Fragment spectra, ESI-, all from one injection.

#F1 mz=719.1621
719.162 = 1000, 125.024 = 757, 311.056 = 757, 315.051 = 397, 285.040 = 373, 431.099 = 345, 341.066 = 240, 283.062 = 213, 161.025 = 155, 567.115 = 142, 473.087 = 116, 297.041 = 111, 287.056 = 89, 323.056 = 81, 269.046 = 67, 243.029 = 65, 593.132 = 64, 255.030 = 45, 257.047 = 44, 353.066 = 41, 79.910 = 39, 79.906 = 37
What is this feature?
C36H31O16-; most likely C36H32O16 as [M-H]-. No structure assigned. Estimated probability 0.87. Observed at 6.8 min. Collision energy 30.
Assigned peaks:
m/z 125.024 C6H5O3-
m/z 161.025 C9H5O3-
m/z 243.029 C13H7O5-
m/z 269.046 C15H9O5-
m/z 283.062 C16H11O5-
m/z 285.040 C15H9O6-
m/z 287.056 C15H11O6-
m/z 297.041 C16H9O6-
m/z 311.056 C17H11O6-
m/z 315.051 C16H11O7-
m/z 323.056 C18H11O6-
m/z 341.066 C18H13O7-
m/z 353.066 C19H13O7-
m/z 431.099 C21H19O10-
m/z 473.087 C26H17O9-
m/z 567.115 C28H23O13-
m/z 719.162 precursor

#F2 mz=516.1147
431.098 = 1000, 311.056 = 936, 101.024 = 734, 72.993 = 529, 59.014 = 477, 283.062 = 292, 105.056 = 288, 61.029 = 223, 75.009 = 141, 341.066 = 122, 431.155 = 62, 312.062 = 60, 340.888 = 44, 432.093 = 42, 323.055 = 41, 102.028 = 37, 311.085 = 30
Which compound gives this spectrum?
Formula candidates: C24H22NO12- (84% of fragment height). Top candidate: [M-H]- of C24H23NO12. If C24H22NO12-: fragment formulas: 432.093 C20H18NO10-, 431.098 C21H19O10-, 341.066 C18H13O7-, 311.056 C17H11O6-, 283.062 C16H11O5-, 105.056 C4H9O3-, 101.024 C4H5O3-, 75.009 C2H3O3-, 72.993 C2HO3-, 61.029 C2H5O2-, 59.014 C2H3O2-. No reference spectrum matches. The spectrum may be mixed. Observed at 6.9 min. Collision energy 30.

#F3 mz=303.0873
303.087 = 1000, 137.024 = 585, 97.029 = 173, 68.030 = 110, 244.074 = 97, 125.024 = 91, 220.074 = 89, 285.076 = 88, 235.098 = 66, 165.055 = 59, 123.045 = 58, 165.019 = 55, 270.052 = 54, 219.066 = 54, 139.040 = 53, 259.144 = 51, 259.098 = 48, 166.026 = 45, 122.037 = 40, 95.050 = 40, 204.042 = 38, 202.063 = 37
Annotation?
[M-H]- of C16H16O6; a weak lead is Symplocosidin, COc1cc(C2Oc3cc(O)cc(O)c3CC2O)ccc1O or something close to it. Estimated probability 0.51. Observed at 6.9 min. Collision energy 30.
Candidates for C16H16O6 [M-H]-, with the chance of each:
0.11 Symplocosidin, COc1cc(C2Oc3cc(O)cc(O)c3CC2O)ccc1O
0.11 4'-O-Methylcatechin, COc1ccc(C2Oc3cc(O)cc(O)c3CC2O)cc1O
0.78 none of these
Assigned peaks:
m/z 95.050 C6H7O-
m/z 97.029 C5H5O2-
m/z 123.045 C7H7O2-
m/z 125.024 C6H5O3-
m/z 137.024 C7H5O3-
m/z 139.040 C7H7O3-
m/z 165.019 C8H5O4-
m/z 165.055 C9H9O3-
m/z 219.066 C12H11O4-
m/z 220.074 C12H12O4-•
m/z 244.074 C14H12O4-•
m/z 259.098 C15H15O4-
m/z 285.076 C16H13O5-
m/z 303.087 precursor

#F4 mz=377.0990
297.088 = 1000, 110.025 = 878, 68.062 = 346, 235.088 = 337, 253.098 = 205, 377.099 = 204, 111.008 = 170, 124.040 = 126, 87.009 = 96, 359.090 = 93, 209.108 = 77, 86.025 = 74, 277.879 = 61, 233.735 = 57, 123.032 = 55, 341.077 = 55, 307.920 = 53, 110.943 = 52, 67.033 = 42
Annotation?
Reads as metal adduct ion. Estimated probability 0.52. Observed at 6.9 min. Collision energy 30.

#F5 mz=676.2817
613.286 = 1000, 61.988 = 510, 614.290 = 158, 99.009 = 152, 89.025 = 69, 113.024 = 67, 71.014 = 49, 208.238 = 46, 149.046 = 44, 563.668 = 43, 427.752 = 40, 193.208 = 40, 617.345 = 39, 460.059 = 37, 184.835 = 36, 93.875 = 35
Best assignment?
Formula candidates: C34H48NO9P2- (68% of fragment height). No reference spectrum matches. Observed at 7.0 min. Collision energy 30.

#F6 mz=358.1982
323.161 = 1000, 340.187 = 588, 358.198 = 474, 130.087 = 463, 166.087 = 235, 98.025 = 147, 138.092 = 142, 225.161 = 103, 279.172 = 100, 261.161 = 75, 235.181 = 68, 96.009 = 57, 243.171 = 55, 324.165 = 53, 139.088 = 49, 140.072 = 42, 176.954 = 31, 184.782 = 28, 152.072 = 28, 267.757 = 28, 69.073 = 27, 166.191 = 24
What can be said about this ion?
[M-H]- of C16H29N3O6; a weak lead is Asp-Ile-Leu, CCC(C)C(NC(=O)C(N)CC(=O)O)C(=O)NC(CC(C)C)C(=O)O or something close to it. Estimated probability 0.51. Observed at 7.0 min. Collision energy 30.
Candidates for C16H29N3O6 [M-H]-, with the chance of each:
0.09 Asp-Ile-Leu, CCC(C)C(NC(=O)C(N)CC(=O)O)C(=O)NC(CC(C)C)C(=O)O
0.06 Asp-Ile-Ile, CCC(C)C(NC(=O)C(NC(=O)C(N)CC(=O)O)C(C)CC)C(=O)O
0.06 Asp-Leu-Ile, CCC(C)C(NC(=O)C(CC(C)C)NC(=O)C(N)CC(=O)O)C(=O)O
0.79 none of these
Assigned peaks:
m/z 96.009 C4H2NO2-
m/z 98.025 C4H4NO2-
m/z 130.087 C6H12NO2-
m/z 138.092 C8H12NO-
m/z 139.088 C7H11N2O-
m/z 140.072 C7H10NO2-
m/z 166.087 C9H12NO2-
m/z 225.161 C12H21N2O2-
m/z 235.181 C14H23N2O-
m/z 243.171 C12H23N2O3-
m/z 261.161 C15H21N2O2-
m/z 279.172 C15H23N2O3-
m/z 323.161 C16H23N2O5-
m/z 340.187 C16H26N3O5-
m/z 358.198 precursor

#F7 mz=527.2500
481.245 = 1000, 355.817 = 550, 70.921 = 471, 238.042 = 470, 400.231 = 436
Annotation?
Best ion formula, uncertain: C26H39O11-. Estimated probability 0.81. Observed at 7.0 min. Collision energy 30.
Assigned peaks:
m/z 481.245 C25H37O9-

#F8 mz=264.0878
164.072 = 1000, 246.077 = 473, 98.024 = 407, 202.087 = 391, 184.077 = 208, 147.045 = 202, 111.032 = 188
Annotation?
[M-H]- of C13H15NO5; best candidate, uncertain: N-succinyl-phenylalanine, O=C(O)CCC(=O)NC(Cc1ccccc1)C(=O)O. Likely class: Carboxylic acids and derivatives. Estimated probability 0.69. Observed at 7.0 min. Collision energy 30.
Candidates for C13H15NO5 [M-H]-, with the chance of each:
0.69 N-succinyl-phenylalanine, O=C(O)CCC(=O)NC(Cc1ccccc1)C(=O)O
0.31 none of these
Assigned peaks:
m/z 98.024 C4H4NO2-
m/z 111.032 C5H5NO2-•
m/z 147.045 C9H7O2-
m/z 164.072 C9H10NO2-
m/z 184.077 C12H10NO-
m/z 202.087 C12H12NO2-
m/z 246.077 C13H12NO4-

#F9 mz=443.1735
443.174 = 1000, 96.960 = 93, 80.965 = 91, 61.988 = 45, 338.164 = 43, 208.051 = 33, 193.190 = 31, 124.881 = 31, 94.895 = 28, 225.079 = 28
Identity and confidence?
Composition C21H31O8S-; not identified further. This scan alone may not settle the call. Observed at 7.0 min. Collision energy 30.

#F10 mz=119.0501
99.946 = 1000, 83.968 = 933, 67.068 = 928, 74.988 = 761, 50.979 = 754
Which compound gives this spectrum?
Best ion formula, uncertain: C8H7O-. This scan alone may not settle the call. Some main peaks are unassigned, so the spectrum may be mixed. Observed at 7.0 min. Collision energy 30.

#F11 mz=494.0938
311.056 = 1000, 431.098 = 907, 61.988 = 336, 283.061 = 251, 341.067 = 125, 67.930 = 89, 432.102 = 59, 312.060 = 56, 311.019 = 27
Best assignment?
Best ion formula, uncertain: C21H20NO13-. Estimated probability 0.69. Observed at 7.1 min. Collision energy 30.
Assigned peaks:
m/z 283.061 C16H11O5-
m/z 311.056 C17H11O6-
m/z 341.067 C18H13O7-

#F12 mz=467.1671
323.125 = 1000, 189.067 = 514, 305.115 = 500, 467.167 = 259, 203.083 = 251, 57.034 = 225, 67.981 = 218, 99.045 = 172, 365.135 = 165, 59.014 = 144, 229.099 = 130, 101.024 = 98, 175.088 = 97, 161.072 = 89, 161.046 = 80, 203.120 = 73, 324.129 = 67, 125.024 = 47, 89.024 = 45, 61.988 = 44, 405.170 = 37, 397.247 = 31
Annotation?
Formula candidates: C21H27N2O10- (88% of fragment height). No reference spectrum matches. Observed at 7.1 min. Collision energy 30.

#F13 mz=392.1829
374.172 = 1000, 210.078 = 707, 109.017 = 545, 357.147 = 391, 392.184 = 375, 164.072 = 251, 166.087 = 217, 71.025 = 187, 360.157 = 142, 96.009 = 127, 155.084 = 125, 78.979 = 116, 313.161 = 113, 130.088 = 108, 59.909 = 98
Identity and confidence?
C19H26N3O6-; most likely C19H27N3O6 as [M-H]-. No structure assigned. Estimated probability 0.95. Observed at 7.3 min. Collision energy 30.
Candidates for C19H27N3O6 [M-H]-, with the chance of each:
0.09 Phe-Asp-Ile, CCC(C)C(NC(=O)C(CC(=O)O)NC(=O)C(N)Cc1ccccc1)C(=O)O
0.03 Phe-Asp-Leu, CC(C)CC(NC(=O)C(CC(=O)O)NC(=O)C(N)Cc1ccccc1)C(=O)O
0.88 none of these
Assigned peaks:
m/z 71.025 C2H3N2O-
m/z 96.009 C4H2NO2-
m/z 109.017 C5H3NO2-•
m/z 130.088 C6H12NO2-
m/z 164.072 C9H10NO2-
m/z 166.087 C9H12NO2-
m/z 210.078 C10H12NO4-
m/z 360.157 C18H22N3O5-
m/z 374.172 C19H24N3O5-
m/z 392.184 precursor

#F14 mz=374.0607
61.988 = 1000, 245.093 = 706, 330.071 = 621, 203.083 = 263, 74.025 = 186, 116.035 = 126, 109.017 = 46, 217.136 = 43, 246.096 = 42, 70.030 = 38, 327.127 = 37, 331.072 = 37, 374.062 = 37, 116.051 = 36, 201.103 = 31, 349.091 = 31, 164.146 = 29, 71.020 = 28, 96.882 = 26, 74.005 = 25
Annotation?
Mass differences fit CO2 to 330.071. No confident formula. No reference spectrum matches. Observed at 7.3 min. Collision energy 30.

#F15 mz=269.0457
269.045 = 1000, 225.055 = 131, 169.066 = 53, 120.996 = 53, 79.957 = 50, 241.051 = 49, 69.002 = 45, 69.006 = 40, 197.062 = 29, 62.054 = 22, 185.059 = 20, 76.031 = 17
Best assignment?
C15H9O5-; most likely C15H10O5 as [M-H]-. No structure assigned. Observed at 7.4 min. Collision energy 30.

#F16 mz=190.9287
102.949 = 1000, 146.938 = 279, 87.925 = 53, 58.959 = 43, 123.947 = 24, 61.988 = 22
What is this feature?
Reads as inorganic or metal-containing ion. Estimated probability 0.80. Observed at 7.4 min. Collision energy 30.

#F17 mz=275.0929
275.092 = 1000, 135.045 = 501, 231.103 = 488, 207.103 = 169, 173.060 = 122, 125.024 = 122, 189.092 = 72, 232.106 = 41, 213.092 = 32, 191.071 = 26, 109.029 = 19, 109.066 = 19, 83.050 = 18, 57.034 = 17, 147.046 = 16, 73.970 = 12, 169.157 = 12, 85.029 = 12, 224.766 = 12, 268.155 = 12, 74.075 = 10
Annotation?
[M-H]- of C15H16O5; best candidate, uncertain: 2-[3-(3,4-dihydroxyphenyl)propyl]benzene-1,3,5-triol, Oc1cc(O)c(CCCc2ccc(O)c(O)c2)c(O)c1. Estimated probability 0.67. Observed at 7.5 min. Collision energy 30.
Candidates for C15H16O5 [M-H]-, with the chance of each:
0.67 2-[3-(3,4-dihydroxyphenyl)propyl]benzene-1,3,5-triol, Oc1cc(O)c(CCCc2ccc(O)c(O)c2)c(O)c1
0.33 none of these
Assigned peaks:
m/z 125.024 C6H5O3-
m/z 135.045 C8H7O2-
m/z 173.060 C11H9O2-
m/z 189.092 C12H13O2-
m/z 191.071 C11H11O3-
m/z 213.092 C14H13O2-
m/z 231.103 C14H15O3-
m/z 275.092 precursor

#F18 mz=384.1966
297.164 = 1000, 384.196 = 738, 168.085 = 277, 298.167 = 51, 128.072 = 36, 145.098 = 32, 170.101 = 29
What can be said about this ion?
Formula candidates: C18H30N3O4S- (85% of fragment height); C26H26NO2- (44% of fragment height). Top candidate: [M-H]- of C18H31N3O4S. If C18H30N3O4S-: assigned ions: 297.164 C15H25N2O2S-, 168.085 C9H14NS-. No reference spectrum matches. Observed at 7.5 min. Collision energy 30.

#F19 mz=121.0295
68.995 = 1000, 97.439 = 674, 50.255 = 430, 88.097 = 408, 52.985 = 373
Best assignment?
C7H5O2-; most likely C7H6O2 as [M-H]-. No structure assigned. Some main peaks are unassigned, so the spectrum may be mixed. Observed at 7.7 min. Collision energy 30.

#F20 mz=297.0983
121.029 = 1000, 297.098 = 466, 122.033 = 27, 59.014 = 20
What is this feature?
C14H17O7-; most likely C14H18O7 as [M-H]-. No structure assigned. Estimated probability 0.85. Observed at 7.7 min. Collision energy 30.
Candidates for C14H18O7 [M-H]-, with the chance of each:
0.49 4-[2-[2-(2-hydroxyethoxy)ethoxy]ethoxycarbonyl]benzoic acid, O=C(O)c1ccc(C(=O)OCCOCCOCCO)cc1
0.12 3-[2-[2-(2-hydroxyethoxy)ethoxy]ethoxycarbonyl]benzoic acid, O=C(O)c1cccc(C(=O)OCCOCCOCCO)c1
0.39 none of these
Assigned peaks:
m/z 121.029 C7H5O2-
m/z 297.098 precursor

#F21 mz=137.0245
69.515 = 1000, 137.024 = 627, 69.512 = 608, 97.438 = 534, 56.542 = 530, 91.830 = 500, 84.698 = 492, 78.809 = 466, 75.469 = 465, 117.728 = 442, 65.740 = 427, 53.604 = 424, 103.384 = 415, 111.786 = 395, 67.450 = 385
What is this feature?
Composition C7H5O3-; not identified further. May be an in-source fragment. Some main peaks are unassigned, so the spectrum may be mixed. Observed at 7.8 min. Collision energy 30.

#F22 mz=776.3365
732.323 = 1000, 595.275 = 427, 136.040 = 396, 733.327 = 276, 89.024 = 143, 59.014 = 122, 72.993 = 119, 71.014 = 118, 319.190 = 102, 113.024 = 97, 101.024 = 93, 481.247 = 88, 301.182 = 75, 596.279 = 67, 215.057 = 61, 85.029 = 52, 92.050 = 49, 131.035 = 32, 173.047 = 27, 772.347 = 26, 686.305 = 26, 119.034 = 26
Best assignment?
No confident formula. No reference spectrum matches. Observed at 7.8 min. Collision energy 30.

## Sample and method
MS platform: Thermo Scientific Q Exactive Plus
